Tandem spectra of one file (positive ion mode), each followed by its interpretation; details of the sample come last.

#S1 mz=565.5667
strong (>30%): 282.2798 [C18H36NO+] 299.3065 [C18H39N2O+] 310.3116 [C20H40NO+]
medium (5-30%): 281.2970 [C18H37N2+] 282.2305 283.2841 309.3275 [C20H41N2+] 311.3132 327.3379 [C20H43N2O+] 563.3763 565.5707 [precursor]
weak (<5%): 300.3098 562.3353 562.3755
-> Likely N-[2-(hexadecanoylamino)ethyl]octadecanamide, CCCCCCCCCCCCCCCCCC(=O)NCCNC(=O)CCCCCCCCCCCCCCC or a close isomer (C36H72N2O2, [M+H]+). Likely class: Fatty Acyls. Elutes at 10.7 min.
Possible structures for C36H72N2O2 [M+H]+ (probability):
73% N-[2-(hexadecanoylamino)ethyl]octadecanamide, CCCCCCCCCCCCCCCCCC(=O)NCCNC(=O)CCCCCCCCCCCCCCC
27% none of these

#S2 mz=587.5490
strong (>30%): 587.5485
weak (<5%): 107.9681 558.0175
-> The ion is C36H72N2NaO2+. Another ion of the same compound would help confirm this. Elutes at 10.7 min.

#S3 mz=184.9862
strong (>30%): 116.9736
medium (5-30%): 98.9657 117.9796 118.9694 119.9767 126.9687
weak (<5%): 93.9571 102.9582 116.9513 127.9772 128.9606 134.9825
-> Likely inorganic or metal-containing ion. Elutes at 10.8 min.

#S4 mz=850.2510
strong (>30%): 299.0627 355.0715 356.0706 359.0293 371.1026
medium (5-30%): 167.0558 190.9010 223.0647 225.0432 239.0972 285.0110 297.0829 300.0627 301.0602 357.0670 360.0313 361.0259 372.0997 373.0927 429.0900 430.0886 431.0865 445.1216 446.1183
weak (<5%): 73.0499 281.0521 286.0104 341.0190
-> Likely siloxane background ion. Elutes at 10.8 min.

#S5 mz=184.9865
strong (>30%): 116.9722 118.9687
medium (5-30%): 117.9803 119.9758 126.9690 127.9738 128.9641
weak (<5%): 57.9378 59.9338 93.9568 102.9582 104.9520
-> Likely inorganic or metal-containing ion. Elutes at 11.3 min.

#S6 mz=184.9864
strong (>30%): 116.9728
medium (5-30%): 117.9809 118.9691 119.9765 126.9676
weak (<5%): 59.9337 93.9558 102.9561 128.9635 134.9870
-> Likely inorganic or metal-containing ion. Elutes at 11.8 min.

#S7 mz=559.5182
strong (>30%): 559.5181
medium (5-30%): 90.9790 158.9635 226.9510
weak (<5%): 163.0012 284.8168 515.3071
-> The ion is C34H68N2NaO2+. Another ion of the same compound would help confirm this. Elutes at 11.9 min.

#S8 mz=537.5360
strong (>30%): 282.2797 [C18H36NO+] 299.3071 [C18H39N2O+]
medium (5-30%): 281.2970 [C18H37N2+] 283.2825 537.5325 [precursor]
weak (<5%): 158.9653 163.0011 284.2886 300.3104 310.3151
-> [M+H]+ of C34H68N2O2; a weak lead is N-[2-(hexadecanoylamino)ethyl]hexadecanamide, CCCCCCCCCCCCCCCC(=O)NCCNC(=O)CCCCCCCCCCCCCCC or something close to it. Likely class: Fatty Acyls. A better scan would help confirm this. Elutes at 11.9 min.
Possible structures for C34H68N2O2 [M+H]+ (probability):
60% N-[2-(hexadecanoylamino)ethyl]hexadecanamide, CCCCCCCCCCCCCCCC(=O)NCCNC(=O)CCCCCCCCCCCCCCC
40% none of these

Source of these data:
Acquired on: impact
Study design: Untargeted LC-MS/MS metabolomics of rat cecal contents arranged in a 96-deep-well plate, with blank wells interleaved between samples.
Sample metadata: method: C18 reversed-phase UHPLC, positive mode, Bruker maXis Impact; run type: blank
Tags: GNPS, Metabolomics
